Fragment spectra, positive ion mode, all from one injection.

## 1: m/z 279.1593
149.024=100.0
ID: Tentatively Dibutyl phthalate, CCCCOC(=O)c1ccccc1C(=O)OCCCC or a related isomer (C16H22O4, [M+H]+). Eluted at 352 s.
Structure candidates for C16H22O4 [M+H]+, most likely first: Dibutyl phthalate, CCCCOC(=O)c1ccccc1C(=O)OCCCC: 52% | Diisobutyl phthalate, CC(C)COC(=O)c1ccccc1C(=O)OCC(C)C: 7% | MEHP, CCCCC(CC)COC(=O)c1ccccc1C(=O)O: 5% | something else: 36%
Peaks: m/z 149.024 C8H5O3+

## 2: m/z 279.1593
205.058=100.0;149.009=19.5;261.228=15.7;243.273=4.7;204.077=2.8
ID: Tentative composition C16H23O4+. This scan alone may not settle the call. Much of the strong signal is not assigned to this ion. Eluted at 389 s.

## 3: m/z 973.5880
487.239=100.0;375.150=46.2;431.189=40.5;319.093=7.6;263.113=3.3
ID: Tentative composition C58H87O8P2+. This scan alone may not settle the call. Eluted at 356 s.
Structure candidates for C29H43O4P [2M+H]+, most likely first: CC(C)(C)c1cc2c(c(C(C)(C)C)c1)OP(=O)(O)Oc1c(cc(C(C)(C)C)cc1C(C)(C)C)C2: 30% | something else: 70%
Peaks: m/z 431.189 C24H33O3P2+

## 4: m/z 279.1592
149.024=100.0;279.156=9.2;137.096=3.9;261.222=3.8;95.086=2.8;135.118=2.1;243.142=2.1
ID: Tentatively Dibutyl phthalate, CCCCOC(=O)c1ccccc1C(=O)OCCCC or a related isomer (C16H22O4, [M+H]+). Eluted at 381 s.
Structure candidates for C16H22O4 [M+H]+, most likely first: Dibutyl phthalate, CCCCOC(=O)c1ccccc1C(=O)OCCCC: 51% | Diisobutyl phthalate, CC(C)COC(=O)c1ccccc1C(=O)OCC(C)C: 7% | MEHP, CCCCC(CC)COC(=O)c1ccccc1C(=O)O: 5% | something else: 37%
Peaks: m/z 149.024 C8H5O3+

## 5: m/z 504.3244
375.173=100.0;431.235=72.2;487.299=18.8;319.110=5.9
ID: Tentative composition C29H47NO4P+. Eluted at 362 s.
Structure candidates for C29H43O4P [M+NH4]+, most likely first: CC(C)(C)c1cc2c(c(C(C)(C)C)c1)OP(=O)(O)Oc1c(cc(C(C)(C)C)cc1C(C)(C)C)C2: 47% | something else: 53%
Peaks: m/z 319.110 C17H20O4P+ | m/z 375.173 C21H28O4P+ | m/z 431.235 C25H36O4P+ (loss of C4H11N) | m/z 487.299 C29H44O4P+ (loss of NH3)

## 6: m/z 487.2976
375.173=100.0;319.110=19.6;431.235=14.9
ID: Tentatively CC(C)(C)c1cc2c(c(C(C)(C)C)c1)OP(=O)(O)Oc1c(cc(C(C)(C)C)cc1C(C)(C)C)C2 (C29H43O4P, [M+H]+). Class: Organic phosphoric acids and derivatives. Eluted at 340 s.
Structure candidates for C29H43O4P [M+H]+, most likely first: CC(C)(C)c1cc2c(c(C(C)(C)C)c1)OP(=O)(O)Oc1c(cc(C(C)(C)C)cc1C(C)(C)C)C2: 54% | CC(C)(C)c1ccc2c(C(C)(C)C)c1Cc1c(C(C)(C)C)ccc(c1C(C)(C)C)OP(=O)(O)O2: 4% | COP1(=O)Oc2c(cc(C(C)(C)C)cc2C(C)(C)C)-c2cc(C(C)(C)C)cc(C(C)(C)C)c2O1: 4% | CC(C)(C)c1cc2c(c(C(C)(C)C)c1)Cc1c(cc(C(C)(C)C)cc1C(C)(C)C)OP(=O)(O)O2: 4% | something else: 34%
Peaks: m/z 319.110 C17H20O4P+ | m/z 375.173 C21H28O4P+ | m/z 431.235 C25H36O4P+ (loss of C4H8)

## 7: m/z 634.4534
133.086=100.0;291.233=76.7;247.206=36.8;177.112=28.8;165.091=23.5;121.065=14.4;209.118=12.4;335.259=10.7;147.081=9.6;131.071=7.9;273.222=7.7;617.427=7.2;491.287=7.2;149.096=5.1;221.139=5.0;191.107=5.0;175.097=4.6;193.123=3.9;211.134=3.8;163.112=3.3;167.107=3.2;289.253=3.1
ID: Tentatively Nonoxynol-9, CCCCCCCCCc1ccc(OCCOCCOCCOCCOCCOCCOCCOCCOCCO)cc1 (C33H60O10, [M+NH4]+). Eluted at 392 s.
Structure candidates for C33H60O10 [M+NH4]+, most likely first: Nonoxynol-9, CCCCCCCCCc1ccc(OCCOCCOCCOCCOCCOCCOCCOCCOCCO)cc1: 52% | CCC(C)CCC(CC)c1ccc(OCCOCCOCCOCCOCCOCCOCCOCCOCCO)cc1: 7% | CCC(C)CC(C)(CC)c1ccc(OCCOCCOCCOCCOCCOCCOCCOCCOCCO)cc1: 6% | CCCCCCC(C)(C)c1ccc(OCCOCCOCCOCCOCCOCCOCCOCCOCCO)cc1: 5% | something else: 30%
Peaks: m/z 121.065 C8H9O+ | m/z 131.071 C6H11O3+ | m/z 133.086 C6H13O3+ | m/z 147.081 C10H11O+ | m/z 149.096 C10H13O+ | m/z 165.091 C10H13O2+ | m/z 175.097 C8H15O4+ | m/z 177.112 C8H17O4+ | m/z 191.107 C12H15O2+ | m/z 209.118 C12H17O3+ | m/z 221.139 C10H21O5+ | m/z 247.206 C17H27O+ | m/z 273.222 C19H29O+ | m/z 291.233 C19H31O2+ | m/z 335.259 C21H35O3+ | m/z 491.287 C24H43O10+ | m/z 617.427 C33H61O10+ (loss of NH3)

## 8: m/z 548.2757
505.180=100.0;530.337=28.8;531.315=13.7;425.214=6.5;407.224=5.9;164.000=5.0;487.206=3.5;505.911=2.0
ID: Ion formula C27H44NNaO7P+; adduct and structure open. This scan alone may not settle the call. Much of the strong signal is not assigned to this ion. Eluted at 391 s.

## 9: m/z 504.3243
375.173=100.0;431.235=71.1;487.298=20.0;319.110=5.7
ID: Tentative composition C29H47NO4P+. Eluted at 345 s.
Structure candidates for C29H43O4P [M+NH4]+, most likely first: CC(C)(C)c1cc2c(c(C(C)(C)C)c1)OP(=O)(O)Oc1c(cc(C(C)(C)C)cc1C(C)(C)C)C2: 47% | something else: 53%
Peaks: m/z 319.110 C17H20O4P+ | m/z 375.173 C21H28O4P+ | m/z 431.235 C25H36O4P+ (loss of C4H11N) | m/z 487.298 C29H44O4P+ (loss of NH3)

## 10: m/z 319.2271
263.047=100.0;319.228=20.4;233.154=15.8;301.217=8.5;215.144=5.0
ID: Ion formula C20H31O3+; adduct and structure open. Much of the strong signal is not assigned to this ion. Eluted at 349 s.

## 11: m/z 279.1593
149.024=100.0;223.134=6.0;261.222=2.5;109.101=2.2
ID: Tentatively Dibutyl phthalate, CCCCOC(=O)c1ccccc1C(=O)OCCCC or a related isomer (C16H22O4, [M+H]+). Class: Benzene and substituted derivatives. Eluted at 399 s.
Structure candidates for C16H22O4 [M+H]+, most likely first: Dibutyl phthalate, CCCCOC(=O)c1ccccc1C(=O)OCCCC: 51% | Diisobutyl phthalate, CC(C)COC(=O)c1ccccc1C(=O)OCC(C)C: 7% | MEHP, CCCCC(CC)COC(=O)c1ccccc1C(=O)O: 5% | something else: 37%
Peaks: m/z 149.024 C8H5O3+ | m/z 223.134 C13H19O3+ (loss of C3H4O)

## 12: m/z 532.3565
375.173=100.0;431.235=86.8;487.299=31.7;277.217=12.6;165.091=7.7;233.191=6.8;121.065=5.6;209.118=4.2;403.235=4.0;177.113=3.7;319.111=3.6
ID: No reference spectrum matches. Tentative formulas, best first: C30H50N3O3S+, score 0.09. Precursor loses C2H7N to 487.299. Low-mass fragments fit 121.065 C8H9O+. Eluted at 361 s.

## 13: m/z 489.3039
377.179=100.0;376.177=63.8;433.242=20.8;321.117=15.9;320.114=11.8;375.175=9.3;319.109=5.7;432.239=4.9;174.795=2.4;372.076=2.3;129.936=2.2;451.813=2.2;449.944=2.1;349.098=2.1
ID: Tentative composition C29H44O4P+. What was isolated is the M+2 isotope of that ion. Eluted at 342 s.

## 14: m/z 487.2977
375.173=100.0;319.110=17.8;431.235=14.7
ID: Tentatively CC(C)(C)c1cc2c(c(C(C)(C)C)c1)OP(=O)(O)Oc1c(cc(C(C)(C)C)cc1C(C)(C)C)C2 (C29H43O4P, [M+H]+). Eluted at 360 s.
Structure candidates for C29H43O4P [M+H]+, most likely first: CC(C)(C)c1cc2c(c(C(C)(C)C)c1)OP(=O)(O)Oc1c(cc(C(C)(C)C)cc1C(C)(C)C)C2: 54% | CC(C)(C)c1ccc2c(C(C)(C)C)c1Cc1c(C(C)(C)C)ccc(c1C(C)(C)C)OP(=O)(O)O2: 4% | COP1(=O)Oc2c(cc(C(C)(C)C)cc2C(C)(C)C)-c2cc(C(C)(C)C)cc(C(C)(C)C)c2O1: 4% | CC(C)(C)c1cc2c(c(C(C)(C)C)c1)Cc1c(cc(C(C)(C)C)cc1C(C)(C)C)OP(=O)(O)O2: 4% | something else: 34%
Peaks: m/z 319.110 C17H20O4P+ | m/z 375.173 C21H28O4P+ | m/z 431.235 C25H36O4P+ (loss of C4H8)

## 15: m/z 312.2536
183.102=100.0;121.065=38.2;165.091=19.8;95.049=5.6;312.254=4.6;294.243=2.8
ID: Tentatively NP-40, CC(C)(C)CC(C)(C)c1ccc(OCCOCCO)cc1 (C18H30O3, [M+NH4]+). Eluted at 382 s.
Structure candidates for C18H30O3 [M+NH4]+, most likely first: NP-40, CC(C)(C)CC(C)(C)c1ccc(OCCOCCO)cc1: 50% | something else: 50%
Peaks: m/z 95.049 C6H7O+ | m/z 121.065 C8H9O+ | m/z 165.091 C10H13O2+ | m/z 183.102 C10H15O3+ | m/z 312.254 C18H34NO3+ (precursor)

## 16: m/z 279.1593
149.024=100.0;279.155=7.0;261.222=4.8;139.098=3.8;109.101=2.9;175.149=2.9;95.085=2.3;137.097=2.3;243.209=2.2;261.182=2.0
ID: Tentatively Dibutyl phthalate, CCCCOC(=O)c1ccccc1C(=O)OCCCC or a related isomer (C16H22O4, [M+H]+). Class: Benzene and substituted derivatives. Eluted at 389 s.
Structure candidates for C16H22O4 [M+H]+, most likely first: Dibutyl phthalate, CCCCOC(=O)c1ccccc1C(=O)OCCCC: 51% | Diisobutyl phthalate, CC(C)COC(=O)c1ccccc1C(=O)OCC(C)C: 7% | MEHP, CCCCC(CC)COC(=O)c1ccccc1C(=O)O: 5% | something else: 37%
Peaks: m/z 149.024 C8H5O3+

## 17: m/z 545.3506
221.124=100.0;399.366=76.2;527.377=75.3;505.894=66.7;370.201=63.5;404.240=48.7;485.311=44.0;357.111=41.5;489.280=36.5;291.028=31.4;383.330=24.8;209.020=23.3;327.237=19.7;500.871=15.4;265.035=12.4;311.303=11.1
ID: Tentative composition C31H50N2O4P+. This ion alone may not settle the call. Much of the strong signal is not assigned to this ion. Eluted at 361 s.

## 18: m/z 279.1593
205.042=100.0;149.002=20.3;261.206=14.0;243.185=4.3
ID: Ion formula C16H23O4+; adduct and structure open. This scan alone may not settle the call. Much of the strong signal is not assigned to this ion. Eluted at 361 s.

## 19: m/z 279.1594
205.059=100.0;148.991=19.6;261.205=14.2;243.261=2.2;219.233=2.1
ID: Ion formula C16H23O4+; adduct and structure open. This scan alone may not settle the call. Much of the strong signal is not assigned to this ion. Eluted at 370 s.

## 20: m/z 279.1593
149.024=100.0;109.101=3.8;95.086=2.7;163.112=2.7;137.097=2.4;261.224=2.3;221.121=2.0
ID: Tentatively Dibutyl phthalate, CCCCOC(=O)c1ccccc1C(=O)OCCCC or a related isomer (C16H22O4, [M+H]+). Eluted at 361 s.
Structure candidates for C16H22O4 [M+H]+, most likely first: Dibutyl phthalate, CCCCOC(=O)c1ccccc1C(=O)OCCCC: 51% | Diisobutyl phthalate, CC(C)COC(=O)c1ccccc1C(=O)OCC(C)C: 7% | MEHP, CCCCC(CC)COC(=O)c1ccccc1C(=O)O: 5% | something else: 37%
Peaks: m/z 149.024 C8H5O3+

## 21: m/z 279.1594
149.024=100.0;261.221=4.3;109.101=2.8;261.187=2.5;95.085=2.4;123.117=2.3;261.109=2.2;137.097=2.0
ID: Tentatively Dibutyl phthalate, CCCCOC(=O)c1ccccc1C(=O)OCCCC or a related isomer (C16H22O4, [M+H]+). Eluted at 370 s.
Structure candidates for C16H22O4 [M+H]+, most likely first: Dibutyl phthalate, CCCCOC(=O)c1ccccc1C(=O)OCCCC: 51% | Diisobutyl phthalate, CC(C)COC(=O)c1ccccc1C(=O)OCC(C)C: 7% | MEHP, CCCCC(CC)COC(=O)c1ccccc1C(=O)O: 5% | something else: 37%
Peaks: m/z 149.024 C8H5O3+

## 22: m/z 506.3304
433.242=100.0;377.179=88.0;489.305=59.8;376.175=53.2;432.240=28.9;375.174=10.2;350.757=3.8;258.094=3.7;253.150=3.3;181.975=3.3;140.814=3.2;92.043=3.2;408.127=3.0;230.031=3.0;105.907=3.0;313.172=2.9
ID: Tentative composition C29H47NO4P+. What was isolated is the M+2 isotope of that ion. Eluted at 358 s.

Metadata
Species: Homo sapiens
MS platform: LTQ Velos ETD
This injection: method: lipidomics LC-MS/MS positive mode; clinical group: reference population (no known metabolic disease); material: cerebrospinal fluid
Title: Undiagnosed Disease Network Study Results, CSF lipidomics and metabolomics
